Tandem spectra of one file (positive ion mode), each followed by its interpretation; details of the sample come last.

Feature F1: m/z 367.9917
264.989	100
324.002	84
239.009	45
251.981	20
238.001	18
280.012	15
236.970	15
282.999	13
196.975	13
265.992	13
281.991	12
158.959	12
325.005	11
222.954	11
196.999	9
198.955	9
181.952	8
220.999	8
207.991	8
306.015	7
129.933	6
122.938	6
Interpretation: Likely metal adduct ion. (p = 0.78). Retention 45 s.

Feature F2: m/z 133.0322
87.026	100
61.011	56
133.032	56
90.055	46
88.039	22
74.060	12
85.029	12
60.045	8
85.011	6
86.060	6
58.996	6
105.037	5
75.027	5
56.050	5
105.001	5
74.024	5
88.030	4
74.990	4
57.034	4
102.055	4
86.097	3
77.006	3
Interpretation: Tentatively 3-methylsulfanyloxolan-2-one, CSC1CCOC1=O (C5H8O2S, [M+H]+). (p = 0.55). Retention 51 s.
Peak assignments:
- 58.996: C2H3S+
- 61.011: C2H5S+
- 75.027: C3H7S+
- 85.011: C4H5S+
- 85.029: C4H5O2+
- 87.026: C4H7S+
- 105.001: C3H5O2S+
- 105.037: C4H9OS+
- 133.032: C5H9O2S+ precursor
Structure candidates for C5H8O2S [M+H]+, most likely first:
- 0.55 3-methylsulfanyloxolan-2-one, CSC1CCOC1=O
- 0.45 none of these

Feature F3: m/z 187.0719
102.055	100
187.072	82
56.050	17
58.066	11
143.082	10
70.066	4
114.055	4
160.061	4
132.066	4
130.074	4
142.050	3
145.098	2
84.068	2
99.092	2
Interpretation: Ion formula probably C7H11N2O4+. (p = 0.60). Retention 58 s.
Peak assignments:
- 56.050: C3H6N+
- 58.066: C3H8N+
- 70.066: C4H8N+
- 102.055: C4H8NO2+
- 114.055: C5H8NO2+
- 143.082: C6H11N2O2+
- 160.061: C6H10NO4+
- 187.072: C7H11N2O4+ precursor
Structure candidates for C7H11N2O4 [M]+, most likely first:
- 0.11 O=C(O)C[N+]1(CC(=O)O)C=NCC1
- 0.89 none of these

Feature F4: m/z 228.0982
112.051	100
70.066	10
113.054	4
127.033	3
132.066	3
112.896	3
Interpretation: Tentatively Deoxycytidine, N=c1ccn(C2CC(O)C(CO)O2)c(O)n1 or a related isomer (C9H13N3O4, [M+H]+). A better scan would help confirm this. (p = 0.54). Retention 44 s.
Peak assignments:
- 70.066: C4H8N+
- 112.051: C4H6N3O+
Structure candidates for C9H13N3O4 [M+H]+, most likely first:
- 0.33 Deoxycytidine, N=c1ccn(C2CC(O)C(CO)O2)c(O)n1
- 0.67 none of these

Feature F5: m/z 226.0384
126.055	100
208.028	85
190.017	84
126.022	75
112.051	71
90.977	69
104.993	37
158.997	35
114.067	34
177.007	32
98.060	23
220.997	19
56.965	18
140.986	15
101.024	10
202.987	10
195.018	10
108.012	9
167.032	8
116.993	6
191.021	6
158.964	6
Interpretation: Tentatively succinoyltaurine, O=C(O)CCC(=O)NCCS(=O)(=O)O (C6H11NO6S, [M+H]+). (p = 0.61). Retention 46 s.
Peak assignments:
- 98.060: C5H8NO+
- 101.024: C4H5O3+
- 108.012: C2H6NO2S+
- 126.022: C2H8NO3S+
- 126.055: C6H8NO2+
- 140.986: C2H5O5S+
- 158.997: C2H7O6S+
- 190.017: C6H8NO4S+
- 208.028: C6H10NO5S+
Structure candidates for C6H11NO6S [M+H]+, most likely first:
- 0.61 succinoyltaurine, O=C(O)CCC(=O)NCCS(=O)(=O)O
- 0.39 none of these

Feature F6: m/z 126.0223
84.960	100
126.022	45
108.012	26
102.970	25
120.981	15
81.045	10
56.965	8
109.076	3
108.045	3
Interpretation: Composition C2H8NO3S+; not identified further. Some main peaks are unassigned, so the spectrum may be mixed. Retention 41 s.

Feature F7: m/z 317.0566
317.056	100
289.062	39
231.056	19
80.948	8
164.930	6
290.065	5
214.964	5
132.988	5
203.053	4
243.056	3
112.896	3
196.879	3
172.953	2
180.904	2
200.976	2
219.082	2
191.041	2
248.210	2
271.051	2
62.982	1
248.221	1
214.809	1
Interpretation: Mass differences fit CO to 289.062, C3H2O3 to 231.056. No confident formula. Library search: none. Retention 45 s.

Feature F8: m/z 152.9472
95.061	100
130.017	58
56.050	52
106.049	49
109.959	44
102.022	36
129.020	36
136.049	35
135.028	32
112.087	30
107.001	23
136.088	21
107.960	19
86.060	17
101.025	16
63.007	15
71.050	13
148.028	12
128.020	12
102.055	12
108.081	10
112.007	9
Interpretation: No confident formula. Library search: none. Retention 47 s.

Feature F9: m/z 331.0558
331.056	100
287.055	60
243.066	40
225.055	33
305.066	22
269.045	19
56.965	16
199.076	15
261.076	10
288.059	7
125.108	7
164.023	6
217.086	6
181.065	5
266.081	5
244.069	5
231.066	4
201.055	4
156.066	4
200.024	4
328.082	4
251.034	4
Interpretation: Small ions: 156.066 C7H10NO3+, 125.108 C7H13N2+. No confident formula. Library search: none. Retention 59 s.

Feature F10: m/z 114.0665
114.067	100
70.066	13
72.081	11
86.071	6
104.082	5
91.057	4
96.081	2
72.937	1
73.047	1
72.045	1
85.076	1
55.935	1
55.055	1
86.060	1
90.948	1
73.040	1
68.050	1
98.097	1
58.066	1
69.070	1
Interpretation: Ion formula probably C4H8N3O+. Retention 47 s.

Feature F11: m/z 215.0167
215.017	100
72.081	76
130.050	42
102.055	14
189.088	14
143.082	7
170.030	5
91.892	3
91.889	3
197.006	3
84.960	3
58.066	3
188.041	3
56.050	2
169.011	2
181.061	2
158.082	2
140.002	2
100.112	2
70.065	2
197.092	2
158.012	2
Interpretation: Ion formula probably C6H8NaO7+. A better scan would help confirm this. Some main peaks are unassigned, so the spectrum may be mixed. Retention 52 s.

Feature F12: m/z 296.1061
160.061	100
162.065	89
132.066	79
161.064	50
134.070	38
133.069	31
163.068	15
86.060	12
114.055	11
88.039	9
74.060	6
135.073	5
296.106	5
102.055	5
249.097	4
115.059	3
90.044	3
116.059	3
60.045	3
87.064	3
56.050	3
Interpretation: Small ions: 132.066 C5H10NO3+, 114.055 C5H8NO2+, 88.039 C3H6NO2+, 86.060 C4H8NO+, 74.060 C3H8NO+. No confident formula. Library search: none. Retention 55 s.

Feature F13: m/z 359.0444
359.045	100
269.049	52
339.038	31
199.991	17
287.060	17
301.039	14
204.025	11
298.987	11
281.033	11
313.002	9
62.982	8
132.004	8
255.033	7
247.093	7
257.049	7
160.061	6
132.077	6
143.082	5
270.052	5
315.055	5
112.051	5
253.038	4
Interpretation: Mass differences fit HF to 339.038, C2H6O to 313.002. Small ions: 143.082 C6H11N2O2+, 112.051 C4H6N3O+. No confident formula. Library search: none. Retention 48 s.

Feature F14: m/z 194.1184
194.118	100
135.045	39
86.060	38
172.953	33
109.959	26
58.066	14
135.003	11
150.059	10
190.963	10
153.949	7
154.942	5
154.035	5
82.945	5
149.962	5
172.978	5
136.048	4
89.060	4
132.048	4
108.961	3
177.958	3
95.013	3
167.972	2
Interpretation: Composition C11H16NO2+; not identified further. A better scan would help confirm this. Retention 47 s.

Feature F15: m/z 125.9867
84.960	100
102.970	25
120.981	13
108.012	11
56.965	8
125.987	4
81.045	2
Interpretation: Likely calcium adduct ion: CaC3H4NO2+. (p = 0.65). Retention 46 s.

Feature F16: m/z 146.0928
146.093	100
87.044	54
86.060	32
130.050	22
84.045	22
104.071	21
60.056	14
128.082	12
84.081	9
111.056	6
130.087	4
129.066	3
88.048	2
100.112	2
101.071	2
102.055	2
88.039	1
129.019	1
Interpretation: Tentatively 4-guanidinobutanoic acid, NC(N)=NCCCC(=O)O (C5H11N3O2, [M+H]+). Likely class: Carboxylic acids and derivatives. (p = 0.57). Retention 49 s.
Peak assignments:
- 84.045: C4H6NO+
- 86.060: C4H8NO+
- 87.044: C4H7O2+
- 104.071: C4H10NO2+
- 111.056: C5H7N2O+
- 128.082: C5H10N3O+
- 129.066: C5H9N2O2+
- 146.093: C5H12N3O2+ precursor
Structure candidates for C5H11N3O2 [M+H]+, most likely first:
- 0.57 4-guanidinobutanoic acid, NC(N)=NCCCC(=O)O
- 0.07 4-(hydrazinylmethylideneamino)butanoic acid, NN=CNCCCC(=O)O
- 0.36 none of these

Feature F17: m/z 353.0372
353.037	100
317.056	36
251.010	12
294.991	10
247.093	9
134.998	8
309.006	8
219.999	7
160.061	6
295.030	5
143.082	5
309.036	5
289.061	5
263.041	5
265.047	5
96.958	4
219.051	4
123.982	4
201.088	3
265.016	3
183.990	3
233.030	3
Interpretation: Small ions: 160.061 C6H10NO4+, 143.082 C6H11N2O2+. No confident formula. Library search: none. Retention 49 s.

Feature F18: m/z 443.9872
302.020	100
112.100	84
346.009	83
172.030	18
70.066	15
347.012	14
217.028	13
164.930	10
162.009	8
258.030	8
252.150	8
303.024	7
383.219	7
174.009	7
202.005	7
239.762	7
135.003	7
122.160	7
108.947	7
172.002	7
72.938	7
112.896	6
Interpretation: Mass differences fit H3PO4 to 346.009. Small ions: 70.066 C4H8N+. Often a marker: 70.066 (proline immonium); isomers are possible. No confident formula. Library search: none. Retention 46 s.

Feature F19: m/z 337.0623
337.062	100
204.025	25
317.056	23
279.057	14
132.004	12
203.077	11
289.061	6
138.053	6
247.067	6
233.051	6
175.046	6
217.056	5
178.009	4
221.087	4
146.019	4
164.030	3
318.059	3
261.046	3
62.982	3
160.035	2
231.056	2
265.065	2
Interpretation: Mass differences fit HF to 317.056. No confident formula. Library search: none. Retention 49 s.

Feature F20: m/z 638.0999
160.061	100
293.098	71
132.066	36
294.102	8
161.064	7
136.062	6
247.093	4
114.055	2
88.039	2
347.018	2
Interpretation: Small ions: 160.061 C6H10NO4+, 136.062 C5H6N5+, 132.066 C5H10NO3+. No confident formula. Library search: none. Retention 50 s.

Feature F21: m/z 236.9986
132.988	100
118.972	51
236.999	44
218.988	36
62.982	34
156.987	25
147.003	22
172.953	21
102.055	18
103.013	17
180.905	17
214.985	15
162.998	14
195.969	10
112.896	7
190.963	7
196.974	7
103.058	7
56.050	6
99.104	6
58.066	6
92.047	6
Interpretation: Likely inorganic or metal-containing ion. (p = 0.80). Retention 47 s.

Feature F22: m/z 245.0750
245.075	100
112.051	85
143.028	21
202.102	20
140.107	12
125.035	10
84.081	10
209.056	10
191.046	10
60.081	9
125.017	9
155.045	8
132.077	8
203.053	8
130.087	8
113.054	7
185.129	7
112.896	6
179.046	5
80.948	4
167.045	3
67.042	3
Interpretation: Composition C7H14N2NaO6+; not identified further. This ion alone may not settle the call. Retention 42 s.

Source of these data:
Source: Rattus norvegicus
Acquired on: Q Exactive
Time: baseline
Sex: male
Data set: Nicotine Feeding Response Metabolomics
Tags: nicotine, untargetted metabolomics
